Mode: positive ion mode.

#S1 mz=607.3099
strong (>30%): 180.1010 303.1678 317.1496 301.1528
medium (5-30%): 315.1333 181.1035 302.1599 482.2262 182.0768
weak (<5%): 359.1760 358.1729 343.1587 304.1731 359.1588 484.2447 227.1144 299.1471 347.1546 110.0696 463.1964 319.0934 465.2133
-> Peaks explained: 482.2262 C26H32N3O6+, 317.1496 C17H21N2O4+, 315.1333 C17H19N2O4+, 302.1599 C14H24NO6+, 182.0768 C4H12N3O5+, 180.1010 C10H14NO2+. C33H43N4O7+; most likely C33H42N4O7 as [M+H]+. No structure assigned. Likely class: Tetrapyrroles and derivatives. Estimated probability 0.85. RT 4.6 min.

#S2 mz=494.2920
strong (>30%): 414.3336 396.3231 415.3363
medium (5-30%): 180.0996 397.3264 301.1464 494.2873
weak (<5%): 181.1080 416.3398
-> Main product ions: 414.3336 C27H44NO2+, 396.3231 C27H42NO+, 301.1464 C15H25O4S+, 181.1080 C7H17O5+. C27H44NO5S+; most likely C27H43NO5S as [M+H]+. No structure assigned. Estimated probability 0.78. RT 4.5 min.

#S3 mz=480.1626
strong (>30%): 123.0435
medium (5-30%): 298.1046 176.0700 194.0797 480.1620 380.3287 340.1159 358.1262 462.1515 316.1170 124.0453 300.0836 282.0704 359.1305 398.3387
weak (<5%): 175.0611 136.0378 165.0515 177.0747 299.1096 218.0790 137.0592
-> Main product ions: 298.1046 C17H16NO4+, 176.0700 C10H10NO2+, 123.0435 C7H7O2+. C26H26NO8+; most likely C26H25NO8 as [M+H]+. No structure assigned. Estimated probability 0.74. RT 4.7 min.

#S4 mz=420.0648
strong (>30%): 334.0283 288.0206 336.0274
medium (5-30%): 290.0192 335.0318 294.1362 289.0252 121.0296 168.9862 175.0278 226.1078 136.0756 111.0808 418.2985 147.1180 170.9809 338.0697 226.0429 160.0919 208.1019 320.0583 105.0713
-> Ranked ion formulas (unconfirmed): C18H18N3O5S2+, score 0.18. RT 4.8 min.

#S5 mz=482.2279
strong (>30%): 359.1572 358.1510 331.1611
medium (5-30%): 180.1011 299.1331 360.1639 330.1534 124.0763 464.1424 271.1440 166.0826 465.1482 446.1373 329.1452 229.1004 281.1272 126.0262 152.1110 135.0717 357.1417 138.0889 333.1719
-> Assigned ions: 359.1572 C19H23N2O5+, 331.1611 C18H23N2O4+, 180.1011 C10H14NO2+. C26H32N3O6+; most likely C26H31N3O6 as [M+H]+. No structure assigned. Likely class: Tetrapyrroles and derivatives. Estimated probability 0.74. RT 4.6 min.

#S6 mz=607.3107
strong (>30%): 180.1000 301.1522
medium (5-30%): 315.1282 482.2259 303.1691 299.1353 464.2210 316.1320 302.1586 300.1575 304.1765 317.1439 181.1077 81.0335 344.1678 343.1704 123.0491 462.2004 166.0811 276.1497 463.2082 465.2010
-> C33H43N4O7+; most likely C33H42N4O7 as [M+H]+. No structure assigned. Likely class: Tetrapyrroles and derivatives. This scan alone may not settle the call. Estimated probability 0.82. RT 4.5 min.

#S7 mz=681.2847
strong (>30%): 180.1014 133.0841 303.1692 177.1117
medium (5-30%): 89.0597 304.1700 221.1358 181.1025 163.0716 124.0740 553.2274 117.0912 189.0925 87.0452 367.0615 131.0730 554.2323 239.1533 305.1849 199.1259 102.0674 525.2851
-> Small ions: 89.0597 C4H9O2+, 87.0452 C4H7O2+. Possible markers: 89.0597 (polyethylene glycol unit). RT 4.9 min.

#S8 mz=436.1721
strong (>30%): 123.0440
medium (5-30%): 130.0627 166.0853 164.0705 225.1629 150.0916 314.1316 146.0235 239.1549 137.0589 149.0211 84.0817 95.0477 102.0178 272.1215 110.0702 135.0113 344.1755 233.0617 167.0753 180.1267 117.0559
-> Small ions: 102.0178 C3H4NO3+, 84.0817 C5H10N+. RT 4.7 min.

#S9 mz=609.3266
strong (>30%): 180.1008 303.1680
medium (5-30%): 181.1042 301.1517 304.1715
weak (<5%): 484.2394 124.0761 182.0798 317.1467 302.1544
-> Peaks explained: 484.2394 C26H34N3O6+, 180.1008 C10H14NO2+. C33H45N4O7+; most likely C33H44N4O7 as [M+H]+. No structure assigned. Likely class: Tetrapyrroles and derivatives. Estimated probability 0.87. RT 4.7 min.
Possible structures for C33H44N4O7 [M+H]+ (probability): CCC1=C(C)C(Cc2[nH]c(Cc3[nH]c(CC4NC(=O)C(C)=C4CCO)c(C)c3CCC(=O)O)c(CCC(=O)O)c2C)NC1=O 30% | CC=C1C(=O)NC(Cc2[nH]c(Cc3[nH]c(=CC4NC(=O)C(C)C4CC)c(=CO)c3CCC(=O)O)c(CCC(=O)O)c2C)C1C 4% | CCC1C(=O)NC(Cc2[nH]c(Cc3[nH]c(C=C4NC(=O)C(C)C4CC)c(C)c3CCC(=O)O)c(CCC(=O)O)c2C)C1=CO 4% | other 62%

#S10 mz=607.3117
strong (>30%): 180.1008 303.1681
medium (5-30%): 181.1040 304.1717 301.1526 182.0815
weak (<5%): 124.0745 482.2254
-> Peaks explained: 182.0815 C9H12NO3+, 180.1008 C10H14NO2+, 124.0745 C7H10NO+. C33H43N4O7+; most likely C33H42N4O7 as [M+H]+. No structure assigned. Likely class: Tetrapyrroles and derivatives. Estimated probability 0.89. RT 4.6 min.

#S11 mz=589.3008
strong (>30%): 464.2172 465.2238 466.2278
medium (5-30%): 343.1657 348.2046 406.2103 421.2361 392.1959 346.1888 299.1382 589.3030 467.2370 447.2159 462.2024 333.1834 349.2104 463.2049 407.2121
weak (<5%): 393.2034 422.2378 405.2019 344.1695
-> Peaks explained: 465.2238 C28H33O6+, 406.2103 C24H28N3O3+, 348.2046 C22H26N3O+. C33H41N4O6+; most likely C33H40N4O6 as [M+H]+. No structure assigned. Likely class: Tetrapyrroles and derivatives. Estimated probability 0.86. RT 4.8 min.
Possible structures for C33H40N4O6 [M+H]+ (probability): CC=C1C(=CC2=NC(=Cc3[nH]c(CC4NC(=O)C(CC)=C4C)c(C)c3CCC(=O)O)C(CCC(=O)O)=C2C)NC(=O)C1C (in silico) 13% | other 87%

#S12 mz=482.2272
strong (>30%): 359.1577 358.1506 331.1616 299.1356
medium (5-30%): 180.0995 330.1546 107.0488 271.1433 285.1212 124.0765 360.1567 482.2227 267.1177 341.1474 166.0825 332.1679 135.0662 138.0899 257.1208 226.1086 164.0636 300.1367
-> Assigned ions: 359.1577 C19H23N2O5+, 331.1616 C18H23N2O4+, 285.1212 C16H17N2O3+, 271.1433 C16H19N2O2+, 124.0765 C7H10NO+, 107.0488 C7H7O+. C26H32N3O6+; most likely C26H31N3O6 as [M+H]+. No structure assigned. Likely class: Tetrapyrroles and derivatives. Estimated probability 0.75. RT 4.6 min.

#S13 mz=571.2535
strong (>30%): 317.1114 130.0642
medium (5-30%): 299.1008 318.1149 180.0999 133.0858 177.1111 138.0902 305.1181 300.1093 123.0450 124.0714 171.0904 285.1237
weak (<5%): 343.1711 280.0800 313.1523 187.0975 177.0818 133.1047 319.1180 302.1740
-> Ion formula probably C32H35N4O6+. This scan alone may not settle the call. Estimated probability 0.69. RT 4.6 min.

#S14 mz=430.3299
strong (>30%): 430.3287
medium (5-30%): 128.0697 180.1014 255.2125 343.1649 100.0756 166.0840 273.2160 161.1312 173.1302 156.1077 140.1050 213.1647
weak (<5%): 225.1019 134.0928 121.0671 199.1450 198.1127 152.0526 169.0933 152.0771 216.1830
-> Assigned ions: 255.2125 C19H27+, 180.1014 C10H14NO2+, 128.0697 C6H10NO2+, 100.0756 C5H10NO+. Ion formula probably C27H44NO3+. RT 4.5 min.

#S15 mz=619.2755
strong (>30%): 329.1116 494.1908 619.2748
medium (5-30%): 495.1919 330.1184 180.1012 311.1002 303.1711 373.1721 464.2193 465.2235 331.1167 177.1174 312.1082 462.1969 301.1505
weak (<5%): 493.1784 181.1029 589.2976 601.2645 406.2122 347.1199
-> C33H39N4O8+; most likely C33H38N4O8 as [M+H]+. No structure assigned. This scan alone may not settle the call. Estimated probability 0.80. RT 4.6 min.

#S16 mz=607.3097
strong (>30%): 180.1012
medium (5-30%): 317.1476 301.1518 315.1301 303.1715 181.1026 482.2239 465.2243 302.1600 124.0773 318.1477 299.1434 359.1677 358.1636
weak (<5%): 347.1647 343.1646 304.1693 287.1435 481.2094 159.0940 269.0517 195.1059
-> Peaks explained: 482.2239 C26H32N3O6+, 465.2243 C28H33O6+, 180.1012 C10H14NO2+. C33H43N4O7+; most likely C33H42N4O7 as [M+H]+. No structure assigned. Likely class: Tetrapyrroles and derivatives. Estimated probability 0.71. RT 4.5 min.

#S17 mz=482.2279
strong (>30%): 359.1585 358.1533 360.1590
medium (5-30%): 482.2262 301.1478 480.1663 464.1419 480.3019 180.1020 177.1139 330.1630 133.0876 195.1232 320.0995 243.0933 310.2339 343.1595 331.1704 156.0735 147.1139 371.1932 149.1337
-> C26H32N3O6+; most likely C26H31N3O6 as [M+H]+. No structure assigned. Likely class: Tetrapyrroles and derivatives. This scan alone may not settle the call. Estimated probability 0.73. RT 4.6 min.

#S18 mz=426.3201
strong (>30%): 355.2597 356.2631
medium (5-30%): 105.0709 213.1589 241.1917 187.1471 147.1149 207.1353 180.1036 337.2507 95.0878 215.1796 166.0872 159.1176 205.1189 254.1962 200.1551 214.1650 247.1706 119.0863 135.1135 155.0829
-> Peaks explained: 355.2597 C24H35O2+, 187.1471 C14H19+, 105.0709 C8H9+. Likely cholic acid, CC(CCC(=O)O)C1CCC2C3C(O)CC4CC(O)CCC4(C)C3CC(O)C12C or a close isomer (C24H40O5, [M+NH4]+). Likely class: Steroids and steroid derivatives. Estimated probability 0.89. RT 4.8 min.
Possible structures for C24H40O5 [M+NH4]+ (probability): cholic acid, CC(CCC(=O)O)C1CCC2C3C(O)CC4CC(O)CCC4(C)C3CC(O)C12C 23% | 1,3,12-Trihydroxycholan-24-oic acid, CC(CCC(=O)O)C1CCC2C3CCC4CC(O)CC(O)C4(C)C3CC(O)C12C 6% | CC(CCC(=O)O)C1CC(O)C2C3CCC4CC(O)CCC4(C)C3C(O)CC12C 5% | avicholic acid, CC(CCC(=O)O)C1C(O)CC2C3C(O)CC4CC(O)CCC4(C)C3CCC21C 4% | 1beta,3alpha,7alpha-Trihydroxy-5beta-cholan-24-oic Acid, CC(CCC(=O)O)C1CCC2C3C(O)CC4CC(O)CC(O)C4(C)C3CCC12C 4% | other 58%

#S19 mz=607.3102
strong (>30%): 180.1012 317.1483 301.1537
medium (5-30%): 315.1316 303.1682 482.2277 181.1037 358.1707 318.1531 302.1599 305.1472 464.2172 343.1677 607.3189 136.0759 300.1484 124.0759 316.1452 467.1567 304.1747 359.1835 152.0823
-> Peaks explained: 343.1677 C24H23O2+, 317.1483 C17H21N2O4+, 301.1537 C17H21N2O3+, 180.1012 C10H14NO2+. Ion formula probably C33H43N4O7+. Likely class: Tetrapyrroles and derivatives. Estimated probability 0.76. RT 4.5 min.

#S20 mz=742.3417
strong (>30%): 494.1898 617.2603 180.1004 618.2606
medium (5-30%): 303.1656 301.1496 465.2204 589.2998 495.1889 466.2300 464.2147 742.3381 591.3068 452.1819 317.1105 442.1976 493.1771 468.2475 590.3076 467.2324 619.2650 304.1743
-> Ranked ion formulas (unconfirmed): C39H52NO13+, score 0.11. RT 4.6 min.

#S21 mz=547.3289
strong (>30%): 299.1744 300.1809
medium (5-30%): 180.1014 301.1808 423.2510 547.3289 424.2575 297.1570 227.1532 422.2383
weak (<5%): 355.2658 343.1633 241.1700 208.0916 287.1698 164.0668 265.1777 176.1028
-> Main product ions: 423.2510 C27H35O4+, 299.1744 C18H23N2O2+, 180.1014 C10H14NO2+. C32H43N4O4+; most likely C32H42N4O4 as [M+H]+. No structure assigned. Estimated probability 0.76. RT 4.8 min.

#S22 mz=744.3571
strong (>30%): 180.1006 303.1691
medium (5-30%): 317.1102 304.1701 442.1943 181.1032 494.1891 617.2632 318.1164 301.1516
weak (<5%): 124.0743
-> Ranked ion formulas (unconfirmed): C39H54NO13+, score 0.14. RT 4.5 min.

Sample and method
The study covers: Homo sapiens, Bacteria
MS platform: Orbitrap Fusion
Preparation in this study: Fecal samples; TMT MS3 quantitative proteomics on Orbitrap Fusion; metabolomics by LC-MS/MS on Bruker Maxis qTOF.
Data set: UC Severity Multiomics MSV000082094
Tags: Ulcerative Colitis, Metaproteomics, Quantitative Proteomics
